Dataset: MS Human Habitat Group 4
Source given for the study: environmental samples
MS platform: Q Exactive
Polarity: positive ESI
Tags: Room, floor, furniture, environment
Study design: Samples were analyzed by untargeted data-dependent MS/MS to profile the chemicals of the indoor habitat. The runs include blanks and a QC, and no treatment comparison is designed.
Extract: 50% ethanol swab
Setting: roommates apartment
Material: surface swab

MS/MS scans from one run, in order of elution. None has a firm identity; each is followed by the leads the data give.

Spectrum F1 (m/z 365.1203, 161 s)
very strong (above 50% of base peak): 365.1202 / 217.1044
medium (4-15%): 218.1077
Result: [M+Na]+ of C16H22O8; best candidate, uncertain: O=C(O)c1ccccc1C(=O)OCCOCCOCCOCCO. Class: Benzene and substituted derivatives.
Possible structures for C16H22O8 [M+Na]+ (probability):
O=C(O)c1ccccc1C(=O)OCCOCCOCCOCCO 0.57
something else 0.43
Peaks:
217.1044 C8H18NaO5+
365.1202 precursor

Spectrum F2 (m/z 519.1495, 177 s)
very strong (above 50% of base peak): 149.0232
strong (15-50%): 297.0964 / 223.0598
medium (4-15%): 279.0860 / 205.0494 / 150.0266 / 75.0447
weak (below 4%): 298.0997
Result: Ion formula probably C25H27O12+.
Peaks:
75.0447 C3H7O2+
149.0232 C8H5O3+
205.0494 C11H9O4+
223.0598 C11H11O5+
279.0860 C14H15O6+
297.0964 C14H17O7+

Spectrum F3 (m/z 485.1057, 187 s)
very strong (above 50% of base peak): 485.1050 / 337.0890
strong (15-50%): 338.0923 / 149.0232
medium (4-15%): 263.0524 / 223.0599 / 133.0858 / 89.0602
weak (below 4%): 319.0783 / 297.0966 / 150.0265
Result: Ion formula probably C22H22NaO11+.
Peaks:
89.0602 C4H9O2+
133.0858 C6H13O3+
149.0232 C8H5O3+
223.0599 C11H11O5+
263.0524 C11H12NaO6+
337.0890 C14H18NaO8+
485.1050 precursor

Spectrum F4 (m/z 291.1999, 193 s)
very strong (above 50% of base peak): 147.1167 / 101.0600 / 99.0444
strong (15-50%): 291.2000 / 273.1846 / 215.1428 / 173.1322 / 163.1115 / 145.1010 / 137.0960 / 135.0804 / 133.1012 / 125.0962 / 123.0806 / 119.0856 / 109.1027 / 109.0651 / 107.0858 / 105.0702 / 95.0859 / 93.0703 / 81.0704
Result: Low-mass fragments fit 101.0600 C5H9O2+, 81.0704 C6H9+. No confident formula. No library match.

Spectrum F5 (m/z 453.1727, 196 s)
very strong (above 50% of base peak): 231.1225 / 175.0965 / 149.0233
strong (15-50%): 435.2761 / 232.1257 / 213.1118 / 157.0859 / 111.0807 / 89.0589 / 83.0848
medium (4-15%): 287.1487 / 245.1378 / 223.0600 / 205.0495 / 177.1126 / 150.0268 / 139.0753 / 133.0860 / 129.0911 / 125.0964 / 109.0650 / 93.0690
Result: Low-mass fragments fit 157.0859 C8H13O3+, 133.0860 C6H13O3+, 129.0911 C7H13O2+, 111.0807 C7H11O+, 109.0650 C7H9O+. Ranked ion formulas (unconfirmed): C20H30NaO10+, score 0.22. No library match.

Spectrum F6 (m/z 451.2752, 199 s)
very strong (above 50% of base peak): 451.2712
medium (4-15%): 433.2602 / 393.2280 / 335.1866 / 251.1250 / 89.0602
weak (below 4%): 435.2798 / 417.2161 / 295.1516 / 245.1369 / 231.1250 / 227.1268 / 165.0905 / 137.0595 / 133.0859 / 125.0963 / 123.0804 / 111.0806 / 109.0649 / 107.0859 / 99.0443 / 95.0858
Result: Low-mass fragments fit 133.0859 C6H13O3+, 111.0806 C7H11O+, 109.0649 C7H9O+, 107.0859 C8H11+, 99.0443 C5H7O2+, 95.0858 C7H11+, 89.0602 C4H9O2+. Possible markers: 133.0859 (polyethylene glycol unit), 89.0602 (polyethylene glycol unit). No confident formula. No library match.

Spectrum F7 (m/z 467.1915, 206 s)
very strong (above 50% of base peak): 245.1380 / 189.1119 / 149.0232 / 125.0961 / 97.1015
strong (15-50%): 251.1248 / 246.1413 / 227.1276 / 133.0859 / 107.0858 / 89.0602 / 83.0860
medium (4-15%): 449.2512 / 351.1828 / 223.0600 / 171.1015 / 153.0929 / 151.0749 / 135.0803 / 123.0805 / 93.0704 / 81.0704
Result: Ion formula probably C23H31O10+. Another ion of the same compound would help confirm this.
Peaks:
81.0704 C6H9+
83.0860 C6H11+
89.0602 C4H9O2+
93.0704 C7H9+
97.1015 C7H13+
107.0858 C8H11+
133.0859 C6H13O3+
135.0803 C9H11O+
149.0232 C8H5O3+
151.0749 C9H11O2+
171.1015 C9H15O3+
189.1119 C9H17O4+
223.0600 C11H11O5+
227.1276 C12H19O4+
245.1380 C12H21O5+

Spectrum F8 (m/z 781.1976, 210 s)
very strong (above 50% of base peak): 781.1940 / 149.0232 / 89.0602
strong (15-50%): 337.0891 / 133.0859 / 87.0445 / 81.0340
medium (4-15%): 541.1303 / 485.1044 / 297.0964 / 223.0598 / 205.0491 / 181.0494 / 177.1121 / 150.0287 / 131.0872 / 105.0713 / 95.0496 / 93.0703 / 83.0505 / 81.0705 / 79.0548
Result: Low-mass fragments fit 133.0859 C6H13O3+, 95.0496 C6H7O+, 93.0703 C7H9+, 89.0602 C4H9O2+, 87.0445 C4H7O2+, 81.0705 C6H9+, 81.0340 C5H5O+, 79.0548 C6H7+. Possible markers: 133.0859 (polyethylene glycol unit), 89.0602 (polyethylene glycol unit). No confident formula. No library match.
